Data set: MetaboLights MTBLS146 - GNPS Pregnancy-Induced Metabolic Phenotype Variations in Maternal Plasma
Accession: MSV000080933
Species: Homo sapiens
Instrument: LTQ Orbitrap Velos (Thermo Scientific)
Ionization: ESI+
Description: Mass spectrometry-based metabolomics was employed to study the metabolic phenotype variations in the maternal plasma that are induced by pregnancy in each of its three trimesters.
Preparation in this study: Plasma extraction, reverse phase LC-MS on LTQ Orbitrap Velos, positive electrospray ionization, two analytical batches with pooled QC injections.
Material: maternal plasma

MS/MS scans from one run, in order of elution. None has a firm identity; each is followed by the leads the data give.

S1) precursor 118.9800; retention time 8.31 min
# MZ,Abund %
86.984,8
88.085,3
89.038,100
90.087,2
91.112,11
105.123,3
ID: Reads as inorganic or metal-containing ion. A better scan would help confirm this.

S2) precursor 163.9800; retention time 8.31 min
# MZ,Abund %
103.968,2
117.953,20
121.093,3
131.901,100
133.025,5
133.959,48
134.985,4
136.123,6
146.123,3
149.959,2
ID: Reads as inorganic or metal-containing ion. A better scan would help confirm this.

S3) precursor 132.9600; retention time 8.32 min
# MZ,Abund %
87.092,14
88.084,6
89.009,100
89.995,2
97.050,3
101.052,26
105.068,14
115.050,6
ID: Reads as inorganic or metal-containing ion. A better scan would help confirm this.

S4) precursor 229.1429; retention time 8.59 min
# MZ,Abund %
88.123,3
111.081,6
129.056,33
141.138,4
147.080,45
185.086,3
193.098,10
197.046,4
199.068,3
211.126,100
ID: Best ion formula, uncertain: C12H21O4+. A better scan would help confirm this. Some main peaks are unassigned, so the spectrum may be mixed.

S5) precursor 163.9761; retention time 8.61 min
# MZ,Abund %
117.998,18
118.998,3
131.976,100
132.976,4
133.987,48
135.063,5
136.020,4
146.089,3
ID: Reads as inorganic or metal-containing ion. A better scan would help confirm this.

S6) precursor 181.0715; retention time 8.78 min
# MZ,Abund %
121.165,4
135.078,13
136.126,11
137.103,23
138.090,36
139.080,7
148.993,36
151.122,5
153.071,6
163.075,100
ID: Composition C7H9N4O2+; not identified further. A better scan would help confirm this. Some main peaks are unassigned, so the spectrum may be mixed.

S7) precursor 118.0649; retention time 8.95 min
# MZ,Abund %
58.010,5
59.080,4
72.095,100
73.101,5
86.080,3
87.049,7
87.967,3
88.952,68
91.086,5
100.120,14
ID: Best ion formula, uncertain: C8H8N+. A better scan would help confirm this. Some main peaks are unassigned, so the spectrum may be mixed.

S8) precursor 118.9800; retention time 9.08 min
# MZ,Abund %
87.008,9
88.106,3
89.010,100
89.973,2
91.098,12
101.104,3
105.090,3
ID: Reads as inorganic or metal-containing ion. A better scan would help confirm this.

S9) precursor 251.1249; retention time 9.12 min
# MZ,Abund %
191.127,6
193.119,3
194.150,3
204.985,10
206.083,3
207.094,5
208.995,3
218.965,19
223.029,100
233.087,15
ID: Best ion formula, uncertain: C12H20NaO4+. This ion alone may not settle the call. Some main peaks are unassigned, so the spectrum may be mixed.

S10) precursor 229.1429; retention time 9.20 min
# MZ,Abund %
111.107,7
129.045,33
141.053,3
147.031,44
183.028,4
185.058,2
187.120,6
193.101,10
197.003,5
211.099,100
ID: Best ion formula, uncertain: C12H21O4+. A better scan would help confirm this. Some main peaks are unassigned, so the spectrum may be mixed.

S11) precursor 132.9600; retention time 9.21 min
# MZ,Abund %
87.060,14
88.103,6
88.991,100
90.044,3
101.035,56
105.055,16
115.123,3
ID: Reads as inorganic or metal-containing ion. A better scan would help confirm this.

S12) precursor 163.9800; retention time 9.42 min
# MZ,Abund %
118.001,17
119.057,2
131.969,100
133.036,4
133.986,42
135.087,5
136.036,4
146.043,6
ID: Reads as inorganic or metal-containing ion. A better scan would help confirm this.

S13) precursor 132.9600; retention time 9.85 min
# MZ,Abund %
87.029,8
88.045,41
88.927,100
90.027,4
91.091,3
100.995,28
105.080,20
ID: Reads as inorganic or metal-containing ion. A better scan would help confirm this.

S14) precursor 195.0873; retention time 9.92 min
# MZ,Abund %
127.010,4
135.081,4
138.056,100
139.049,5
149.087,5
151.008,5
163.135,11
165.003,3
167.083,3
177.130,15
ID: Best ion formula, uncertain: C8H11N4O2+.
Fragment ions: 138.056 C7H8NO2+; 139.049 C6H7N2O2+

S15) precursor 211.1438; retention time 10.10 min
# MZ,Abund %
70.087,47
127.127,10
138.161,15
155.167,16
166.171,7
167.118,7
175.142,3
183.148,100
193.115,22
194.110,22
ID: Best ion formula, uncertain: C11H19N2O2+. Some main peaks are unassigned, so the spectrum may be mixed.
